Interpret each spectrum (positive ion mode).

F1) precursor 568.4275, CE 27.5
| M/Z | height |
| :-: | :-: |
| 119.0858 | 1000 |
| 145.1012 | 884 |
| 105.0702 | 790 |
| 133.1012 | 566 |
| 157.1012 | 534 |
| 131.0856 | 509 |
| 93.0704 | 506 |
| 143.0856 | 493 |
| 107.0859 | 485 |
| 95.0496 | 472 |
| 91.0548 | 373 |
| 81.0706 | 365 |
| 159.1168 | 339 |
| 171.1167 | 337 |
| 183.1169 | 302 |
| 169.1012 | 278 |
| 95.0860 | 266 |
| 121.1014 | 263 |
Small ions: 171.1167 C13H15+, 169.1012 C13H13+, 159.1168 C12H15+, 157.1012 C12H13+, 145.1012 C11H13+, 143.0856 C11H11+, 133.1012 C10H13+, 131.0856 C10H11+, 121.1014 C9H13+, 119.0858 C9H11+, 107.0859 C8H11+, 105.0702 C8H9+, 95.0860 C7H11+, 95.0496 C6H7O+, 93.0704 C7H9+, 91.0548 C7H7+. Possible markers: 91.0548 (benzyl or tropylium).

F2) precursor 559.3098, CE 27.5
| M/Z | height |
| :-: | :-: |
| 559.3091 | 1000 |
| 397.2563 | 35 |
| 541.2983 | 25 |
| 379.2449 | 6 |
Tentative composition C26H48NaO11+.
Assigned peaks: 379.2449 = C20H36NaO5+; 397.2563 = C20H38NaO6+; 541.2983 = C26H46NaO10+; 559.3091 = precursor
Ranked candidates for C26H48O11 [M+Na]+: glas#24, CC(CCCCCCCCCCCC(=O)OC1OC(CO)C(O)C(O)C1O)OC1OC(C)C(O)CC1O, p=0.14; not listed, p=0.86

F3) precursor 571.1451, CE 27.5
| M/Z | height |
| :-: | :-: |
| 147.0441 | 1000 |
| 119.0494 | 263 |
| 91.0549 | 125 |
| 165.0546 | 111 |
Tentative composition C28H27O13+.
Assigned peaks: 91.0549 = C7H7+; 119.0494 = C8H7O+; 147.0441 = C9H7O2+; 165.0546 = C9H9O3+

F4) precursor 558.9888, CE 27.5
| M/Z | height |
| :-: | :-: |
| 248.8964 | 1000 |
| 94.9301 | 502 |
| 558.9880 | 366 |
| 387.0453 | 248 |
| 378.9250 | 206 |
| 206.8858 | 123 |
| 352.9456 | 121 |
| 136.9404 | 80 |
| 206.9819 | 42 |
Likely inorganic or metal-containing ion.

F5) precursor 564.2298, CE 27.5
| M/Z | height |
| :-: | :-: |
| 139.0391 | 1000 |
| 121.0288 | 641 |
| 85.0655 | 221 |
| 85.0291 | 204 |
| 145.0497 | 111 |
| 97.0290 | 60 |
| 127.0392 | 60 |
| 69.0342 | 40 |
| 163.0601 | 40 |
Small ions: 145.0497 C6H9O4+, 139.0391 C7H7O3+, 127.0392 C6H7O3+, 97.0290 C5H5O2+. Candidate ion formulas, none certain: C24H38NO14+ (70% of fragment height).

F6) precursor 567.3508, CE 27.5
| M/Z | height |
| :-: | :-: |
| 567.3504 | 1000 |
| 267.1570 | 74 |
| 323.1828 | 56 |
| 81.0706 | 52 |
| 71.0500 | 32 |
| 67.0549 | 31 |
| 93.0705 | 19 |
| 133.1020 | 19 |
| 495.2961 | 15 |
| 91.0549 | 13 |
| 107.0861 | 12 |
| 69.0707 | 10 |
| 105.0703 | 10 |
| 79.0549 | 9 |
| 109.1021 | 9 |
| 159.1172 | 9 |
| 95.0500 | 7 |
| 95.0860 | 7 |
Small ions: 159.1172 C12H15+, 107.0861 C8H11+, 105.0703 C8H9+, 95.0860 C7H11+, 93.0705 C7H9+.

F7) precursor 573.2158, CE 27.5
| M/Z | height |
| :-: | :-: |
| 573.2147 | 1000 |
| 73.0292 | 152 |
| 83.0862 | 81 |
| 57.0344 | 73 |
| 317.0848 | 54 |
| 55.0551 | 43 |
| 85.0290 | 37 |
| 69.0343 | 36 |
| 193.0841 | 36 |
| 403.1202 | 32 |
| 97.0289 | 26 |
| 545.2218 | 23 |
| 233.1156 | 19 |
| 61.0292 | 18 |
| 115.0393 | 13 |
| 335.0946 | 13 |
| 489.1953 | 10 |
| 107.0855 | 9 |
Tentative composition C24H38NaO14+.
Assigned peaks: 55.0551 = C4H7+; 57.0344 = C3H5O+; 61.0292 = C2H5O2+; 69.0343 = C4H5O+; 73.0292 = C3H5O2+; 83.0862 = C6H11+; 85.0290 = C4H5O2+; 97.0289 = C5H5O2+; 107.0855 = C8H11+; 115.0393 = C5H7O3+; 193.0841 = C9H14NaO3+; 233.1156 = C12H18NaO3+; 317.0848 = C11H18NaO9+; 335.0946 = C11H20NaO10+; 403.1202 = C15H24NaO11+; 545.2218 = C23H38NaO13+; 573.2147 = precursor

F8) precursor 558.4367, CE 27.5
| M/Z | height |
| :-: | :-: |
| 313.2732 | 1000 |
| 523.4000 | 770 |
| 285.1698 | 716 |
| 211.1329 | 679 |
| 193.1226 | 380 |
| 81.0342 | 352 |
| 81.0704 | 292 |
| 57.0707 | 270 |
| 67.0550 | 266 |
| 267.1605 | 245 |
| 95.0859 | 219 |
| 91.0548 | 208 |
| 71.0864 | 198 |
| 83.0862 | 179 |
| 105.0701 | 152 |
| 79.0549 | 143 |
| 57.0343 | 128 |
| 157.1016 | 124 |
Tentative composition C31H60NO7+.
Assigned peaks: 57.0343 = C3H5O+; 57.0707 = C4H9+; 67.0550 = C5H7+; 71.0864 = C5H11+; 79.0549 = C6H7+; 81.0342 = C5H5O+; 81.0704 = C6H9+; 83.0862 = C6H11+; 91.0548 = C7H7+; 95.0859 = C7H11+; 105.0701 = C8H9+; 157.1016 = C12H13+; 193.1226 = C12H17O2+; 211.1329 = C12H19O3+; 285.1698 = C15H25O5+; 313.2732 = C19H37O3+; 523.4000 = C31H55O6+

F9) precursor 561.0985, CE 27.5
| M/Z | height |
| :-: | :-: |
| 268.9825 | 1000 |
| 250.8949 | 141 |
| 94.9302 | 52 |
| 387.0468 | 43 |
Likely inorganic or metal-containing ion.

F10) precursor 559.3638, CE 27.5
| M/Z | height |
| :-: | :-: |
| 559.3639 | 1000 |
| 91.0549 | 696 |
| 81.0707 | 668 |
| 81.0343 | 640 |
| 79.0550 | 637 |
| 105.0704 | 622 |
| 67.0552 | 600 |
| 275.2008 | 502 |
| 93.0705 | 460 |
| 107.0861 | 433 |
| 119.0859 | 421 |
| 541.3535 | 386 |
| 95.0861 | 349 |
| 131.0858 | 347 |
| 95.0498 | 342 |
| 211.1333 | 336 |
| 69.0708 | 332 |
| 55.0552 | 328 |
Tentative composition C33H51O7+.
Assigned peaks: 55.0552 = C4H7+; 67.0552 = C5H7+; 69.0708 = C5H9+; 79.0550 = C6H7+; 81.0343 = C5H5O+; 81.0707 = C6H9+; 91.0549 = C7H7+; 93.0705 = C7H9+; 95.0498 = C6H7O+; 95.0861 = C7H11+; 105.0704 = C8H9+; 107.0861 = C8H11+; 119.0859 = C9H11+; 131.0858 = C10H11+; 211.1333 = C12H19O3+; 275.2008 = C18H27O2+; 541.3535 = C33H49O6+; 559.3639 = precursor

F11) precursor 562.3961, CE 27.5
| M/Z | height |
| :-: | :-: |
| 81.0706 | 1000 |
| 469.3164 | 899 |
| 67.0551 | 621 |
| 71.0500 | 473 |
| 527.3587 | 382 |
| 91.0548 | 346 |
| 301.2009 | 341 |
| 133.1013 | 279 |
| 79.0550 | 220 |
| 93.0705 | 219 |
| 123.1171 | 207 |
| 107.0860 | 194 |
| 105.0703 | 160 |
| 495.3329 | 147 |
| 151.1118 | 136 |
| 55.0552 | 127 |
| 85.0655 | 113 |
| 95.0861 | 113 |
Mass differences fit H2O + NH3 to 527.3587. Small ions: 151.1118 C10H15O+, 133.1013 C10H13+, 123.1171 C9H15+, 107.0860 C8H11+, 105.0703 C8H9+, 95.0861 C7H11+, 93.0705 C7H9+, 91.0548 C7H7+. Possible markers: 91.0548 (benzyl or tropylium).

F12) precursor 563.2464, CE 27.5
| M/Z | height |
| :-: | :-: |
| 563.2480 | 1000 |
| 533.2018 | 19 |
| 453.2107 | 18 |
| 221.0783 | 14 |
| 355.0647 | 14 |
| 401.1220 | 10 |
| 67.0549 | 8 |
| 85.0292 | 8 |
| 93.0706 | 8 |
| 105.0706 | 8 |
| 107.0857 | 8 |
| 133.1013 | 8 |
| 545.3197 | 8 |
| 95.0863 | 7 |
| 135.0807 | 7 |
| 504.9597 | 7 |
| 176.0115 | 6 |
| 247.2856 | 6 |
Tentative composition C27H40NaO11+.
Assigned peaks: 67.0549 = C5H7+; 85.0292 = C4H5O2+; 93.0706 = C7H9+; 95.0863 = C7H11+; 105.0706 = C8H9+; 107.0857 = C8H11+; 133.1013 = C10H13+; 135.0807 = C9H11O+; 221.0783 = C10H14NaO4+; 355.0647 = C13H16NaO10+; 401.1220 = C19H22NaO8+; 563.2480 = precursor

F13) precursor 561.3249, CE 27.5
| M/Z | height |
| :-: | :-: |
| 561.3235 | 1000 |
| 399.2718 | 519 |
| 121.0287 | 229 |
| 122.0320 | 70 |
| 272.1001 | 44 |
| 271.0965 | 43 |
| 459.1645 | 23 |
Tentative composition C26H50NaO11+.
Assigned peaks: 121.0287 = C7H5O2+; 271.0965 = C16H15O4+; 399.2718 = C20H40NaO6+; 561.3235 = precursor
Ranked candidates for C26H50O11 [M+Na]+: CCCCCCCCCCCCCCOC1OC(CO)C(OC2OC(CO)C(O)C(O)C2O)C(O)C1O, p=0.44; not listed, p=0.56

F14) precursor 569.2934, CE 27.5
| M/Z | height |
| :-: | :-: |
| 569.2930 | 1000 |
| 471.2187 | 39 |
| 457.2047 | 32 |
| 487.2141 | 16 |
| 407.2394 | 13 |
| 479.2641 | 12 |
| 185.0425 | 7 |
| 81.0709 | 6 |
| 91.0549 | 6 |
Ion C27H46NaO11+, likely [M+Na]+ of C27H46O11; structure open.
Assigned peaks: 81.0709 = C6H9+; 91.0549 = C7H7+; 185.0425 = C6H10NaO5+; 407.2394 = C21H36NaO6+; 457.2047 = C20H34NaO10+; 471.2187 = C21H36NaO10+; 479.2641 = C26H39O8+; 487.2141 = C21H36NaO11+; 569.2930 = precursor

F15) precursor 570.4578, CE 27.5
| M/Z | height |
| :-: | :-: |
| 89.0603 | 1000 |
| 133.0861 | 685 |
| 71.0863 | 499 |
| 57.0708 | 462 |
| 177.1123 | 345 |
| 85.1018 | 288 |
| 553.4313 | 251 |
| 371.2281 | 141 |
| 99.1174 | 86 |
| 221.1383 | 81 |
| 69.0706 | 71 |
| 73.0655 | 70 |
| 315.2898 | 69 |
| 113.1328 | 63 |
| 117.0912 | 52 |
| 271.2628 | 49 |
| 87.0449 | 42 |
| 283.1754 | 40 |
Tentatively CCCCCCCCCCCCCOCCOCCOCCOCCOCCOCCOCCOCCO or a related isomer (C29H60O9, [M+NH4]+). Class: Organooxygen compounds.
Assigned peaks: 57.0708 = C4H9+; 69.0706 = C5H9+; 71.0863 = C5H11+; 73.0655 = C4H9O+; 85.1018 = C6H13+; 87.0449 = C4H7O2+; 89.0603 = C4H9O2+; 99.1174 = C7H15+; 113.1328 = C8H17+; 117.0912 = C6H13O2+; 133.0861 = C6H13O3+; 177.1123 = C8H17O4+; 221.1383 = C10H21O5+; 271.2628 = C17H35O2+; 283.1754 = C12H27O7+; 371.2281 = C16H35O9+; 553.4313 = C29H61O9+
Ranked candidates for C29H60O9 [M+NH4]+: CCCCCCCCCCCCCOCCOCCOCCOCCOCCOCCOCCOCCO, p=0.41; CC(C)CCCCCCCCCCOCCOCCOCCOCCOCCOCCOCCOCCO, p=0.10; not listed, p=0.49

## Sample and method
Source given for the study: Bergenia purpurascens
Instrument: Q Exactive
Dataset: Reference metabolome of Bergenia purpurascens, several tissues, redundant spectra removed
